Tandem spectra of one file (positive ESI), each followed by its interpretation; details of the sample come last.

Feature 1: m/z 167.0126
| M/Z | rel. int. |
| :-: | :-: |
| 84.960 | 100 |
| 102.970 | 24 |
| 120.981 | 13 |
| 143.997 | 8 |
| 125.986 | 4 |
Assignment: Reads as inorganic or metal-containing ion. Retention time: 3.7 min.

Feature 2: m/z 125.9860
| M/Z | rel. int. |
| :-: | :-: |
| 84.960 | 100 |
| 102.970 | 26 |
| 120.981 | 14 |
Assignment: Reads as calcium adduct ion (CaC3H4NO2+). Retention time: 3.8 min.

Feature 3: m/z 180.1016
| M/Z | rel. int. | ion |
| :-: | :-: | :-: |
| 180.102 | 100 | C10H14NO2+ precursor |
| 165.078 | 52 | C9H11NO2+• |
| 152.071 | 17 | C8H10NO2+ (loss of C2H4) |
| 134.060 | 8 | C8H8NO+ (loss of C2H6O) |
| 137.047 | 5 | C7H7NO2+• |
| 138.128 | 4 |  |
| 97.991 | 3 |  |
| 148.076 | 3 | C9H10NO+ (loss of CH4O) |
| 116.002 | 2 |  |
| 121.089 | 2 |  |
| 120.045 | 1 |  |
| 124.076 | 1 |  |
| 108.081 | 1 |  |
Assignment: Tentatively ethyl 4-(methylamino)benzoate, CCOC(=O)c1ccc(NC)cc1 (C10H13NO2, [M+H]+). Likely class: Benzene and substituted derivatives. Retention time: 3.8 min.
Structure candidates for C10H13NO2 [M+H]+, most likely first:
  ethyl 4-(methylamino)benzoate, CCOC(=O)c1ccc(NC)cc1 (0.62)
  methyl 4-(dimethylamino)benzoate, COC(=O)c1ccc(N(C)C)cc1 (0.04)
  something else (0.34)

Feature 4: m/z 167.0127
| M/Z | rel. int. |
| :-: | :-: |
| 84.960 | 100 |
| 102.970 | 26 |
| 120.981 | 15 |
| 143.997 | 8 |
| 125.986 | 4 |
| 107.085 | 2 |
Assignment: Reads as inorganic or metal-containing ion. Retention time: 3.0 min.

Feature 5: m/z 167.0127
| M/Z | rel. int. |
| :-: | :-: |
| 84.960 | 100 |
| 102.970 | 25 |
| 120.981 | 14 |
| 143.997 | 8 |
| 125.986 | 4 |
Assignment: Reads as inorganic or metal-containing ion. Retention time: 3.6 min.

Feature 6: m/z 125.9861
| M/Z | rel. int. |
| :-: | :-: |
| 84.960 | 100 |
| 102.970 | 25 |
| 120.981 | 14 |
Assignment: Reads as calcium adduct ion (CaC3H4NO2+). Retention time: 3.1 min.

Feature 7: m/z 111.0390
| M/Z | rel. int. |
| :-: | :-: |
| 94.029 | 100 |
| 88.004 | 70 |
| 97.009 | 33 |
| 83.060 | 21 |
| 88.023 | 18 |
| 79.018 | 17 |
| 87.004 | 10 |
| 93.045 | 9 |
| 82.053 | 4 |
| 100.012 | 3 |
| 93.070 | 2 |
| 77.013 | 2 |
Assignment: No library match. No confident formula. Retention time: 3.9 min.

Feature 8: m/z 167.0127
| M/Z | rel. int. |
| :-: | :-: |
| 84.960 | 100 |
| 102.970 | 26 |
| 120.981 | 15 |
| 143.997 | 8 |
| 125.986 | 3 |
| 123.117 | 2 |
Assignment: Reads as inorganic or metal-containing ion. Retention time: 3.4 min.

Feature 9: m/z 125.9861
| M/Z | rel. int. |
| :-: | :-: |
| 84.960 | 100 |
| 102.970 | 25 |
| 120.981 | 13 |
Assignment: Reads as calcium adduct ion (CaC3H4NO2+). Retention time: 3.7 min.

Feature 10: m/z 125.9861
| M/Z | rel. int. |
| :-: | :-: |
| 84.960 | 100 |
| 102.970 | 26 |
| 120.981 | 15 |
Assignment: Reads as calcium adduct ion (CaC3H4NO2+). Retention time: 3.3 min.

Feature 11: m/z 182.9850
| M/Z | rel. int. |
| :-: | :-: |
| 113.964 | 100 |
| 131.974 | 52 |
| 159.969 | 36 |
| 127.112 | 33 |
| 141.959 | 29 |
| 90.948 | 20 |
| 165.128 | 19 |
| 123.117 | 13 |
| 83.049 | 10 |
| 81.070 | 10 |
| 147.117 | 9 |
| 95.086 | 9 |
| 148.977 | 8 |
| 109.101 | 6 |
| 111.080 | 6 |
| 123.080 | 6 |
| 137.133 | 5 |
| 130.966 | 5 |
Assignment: Reads as inorganic or metal-containing ion. This scan alone may not settle the call. Retention time: 3.6 min.

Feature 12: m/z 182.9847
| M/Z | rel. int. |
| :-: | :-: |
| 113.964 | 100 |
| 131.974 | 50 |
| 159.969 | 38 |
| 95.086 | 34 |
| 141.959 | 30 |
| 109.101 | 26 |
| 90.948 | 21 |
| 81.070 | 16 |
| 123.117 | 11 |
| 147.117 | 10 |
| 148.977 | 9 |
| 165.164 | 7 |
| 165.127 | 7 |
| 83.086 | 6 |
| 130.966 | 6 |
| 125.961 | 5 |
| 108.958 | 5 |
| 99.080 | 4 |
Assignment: Reads as inorganic or metal-containing ion. This scan alone may not settle the call. Retention time: 3.7 min.

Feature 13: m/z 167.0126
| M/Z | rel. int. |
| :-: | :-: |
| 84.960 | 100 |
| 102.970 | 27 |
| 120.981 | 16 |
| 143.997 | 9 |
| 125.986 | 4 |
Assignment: Reads as inorganic or metal-containing ion. Retention time: 3.2 min.

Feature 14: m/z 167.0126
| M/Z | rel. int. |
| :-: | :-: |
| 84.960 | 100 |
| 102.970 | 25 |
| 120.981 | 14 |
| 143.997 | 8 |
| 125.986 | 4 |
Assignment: Reads as inorganic or metal-containing ion. Retention time: 3.3 min.

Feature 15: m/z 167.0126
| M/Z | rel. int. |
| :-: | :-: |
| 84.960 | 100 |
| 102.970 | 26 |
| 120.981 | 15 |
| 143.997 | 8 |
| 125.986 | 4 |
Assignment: Reads as inorganic or metal-containing ion. Retention time: 3.1 min.

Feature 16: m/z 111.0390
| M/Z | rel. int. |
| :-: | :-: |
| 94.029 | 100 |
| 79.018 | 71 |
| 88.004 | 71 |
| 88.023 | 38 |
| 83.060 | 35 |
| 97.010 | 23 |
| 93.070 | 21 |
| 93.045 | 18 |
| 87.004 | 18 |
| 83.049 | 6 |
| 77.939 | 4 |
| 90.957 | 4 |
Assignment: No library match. No confident formula. Retention time: 3.1 min.

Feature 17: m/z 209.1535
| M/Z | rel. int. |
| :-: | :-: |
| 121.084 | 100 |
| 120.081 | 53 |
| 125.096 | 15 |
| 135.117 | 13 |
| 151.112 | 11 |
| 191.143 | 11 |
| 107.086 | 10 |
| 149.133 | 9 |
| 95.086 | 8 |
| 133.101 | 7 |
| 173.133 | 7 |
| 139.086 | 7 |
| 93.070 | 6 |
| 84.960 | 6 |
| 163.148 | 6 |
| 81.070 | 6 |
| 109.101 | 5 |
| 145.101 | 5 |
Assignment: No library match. No confident formula. Precursor loses H2O to 191.143. Small ions: 163.148 C12H19+, 151.112 C10H15O+, 149.133 C11H17+, 135.117 C10H15+, 133.101 C10H13+, 125.096 C8H13O+, 107.086 C8H11+, 95.086 C7H11+, 93.070 C7H9+, 81.070 C6H9+. Retention time: 3.3 min.

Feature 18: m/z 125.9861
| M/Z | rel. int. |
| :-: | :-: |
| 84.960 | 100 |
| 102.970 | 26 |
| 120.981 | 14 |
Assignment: Reads as calcium adduct ion (CaC3H4NO2+). Retention time: 3.3 min.

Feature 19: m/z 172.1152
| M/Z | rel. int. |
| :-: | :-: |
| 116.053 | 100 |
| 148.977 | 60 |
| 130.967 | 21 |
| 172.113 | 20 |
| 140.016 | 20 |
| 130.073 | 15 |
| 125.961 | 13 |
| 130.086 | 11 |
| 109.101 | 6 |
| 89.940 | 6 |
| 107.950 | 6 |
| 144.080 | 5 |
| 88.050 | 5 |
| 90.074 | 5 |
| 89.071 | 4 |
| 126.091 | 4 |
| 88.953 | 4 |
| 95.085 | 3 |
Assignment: The ion is C9H18NS+. This scan alone may not settle the call. Retention time: 3.2 min.

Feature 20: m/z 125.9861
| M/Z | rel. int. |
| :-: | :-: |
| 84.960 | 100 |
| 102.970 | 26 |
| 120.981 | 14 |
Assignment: Reads as calcium adduct ion (CaC3H4NO2+). Retention time: 3.2 min.

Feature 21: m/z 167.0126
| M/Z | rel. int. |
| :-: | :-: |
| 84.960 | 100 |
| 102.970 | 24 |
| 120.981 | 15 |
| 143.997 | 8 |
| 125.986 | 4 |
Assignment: Reads as inorganic or metal-containing ion. Retention time: 3.9 min.

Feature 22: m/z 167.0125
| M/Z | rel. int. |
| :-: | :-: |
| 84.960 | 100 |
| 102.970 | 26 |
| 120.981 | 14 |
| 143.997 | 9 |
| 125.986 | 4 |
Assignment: Reads as inorganic or metal-containing ion. Retention time: 3.8 min.

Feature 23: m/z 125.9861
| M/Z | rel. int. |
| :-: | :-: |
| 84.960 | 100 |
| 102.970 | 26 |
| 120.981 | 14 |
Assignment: Reads as calcium adduct ion (CaC3H4NO2+). Retention time: 3.5 min.

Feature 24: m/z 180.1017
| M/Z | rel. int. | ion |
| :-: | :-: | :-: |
| 180.102 | 100 | C10H14NO2+ precursor |
| 152.071 | 95 | C8H10NO2+ (loss of C2H4) |
| 137.047 | 32 | C7H7NO2+• |
| 165.078 | 26 | C9H11NO2+• |
| 120.044 | 6 | C7H6NO+ (loss of C3H8O) |
| 108.081 | 3 |  |
Assignment: Tentatively ethyl 4-(methylamino)benzoate, CCOC(=O)c1ccc(NC)cc1 (C10H13NO2, [M+H]+). Likely class: Benzene and substituted derivatives. Retention time: 3.6 min.
Structure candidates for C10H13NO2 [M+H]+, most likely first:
  ethyl 4-(methylamino)benzoate, CCOC(=O)c1ccc(NC)cc1 (0.54)
  something else (0.46)

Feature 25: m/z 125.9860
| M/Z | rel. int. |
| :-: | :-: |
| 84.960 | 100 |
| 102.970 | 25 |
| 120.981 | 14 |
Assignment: Reads as calcium adduct ion (CaC3H4NO2+). Retention time: 3.6 min.

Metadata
Organism: Homo sapiens
MS platform: Q Exactive
Study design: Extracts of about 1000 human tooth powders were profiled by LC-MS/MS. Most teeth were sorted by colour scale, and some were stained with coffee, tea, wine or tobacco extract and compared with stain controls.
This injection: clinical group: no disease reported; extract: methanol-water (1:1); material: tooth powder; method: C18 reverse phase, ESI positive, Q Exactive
Dataset: phase2 1000 teeth
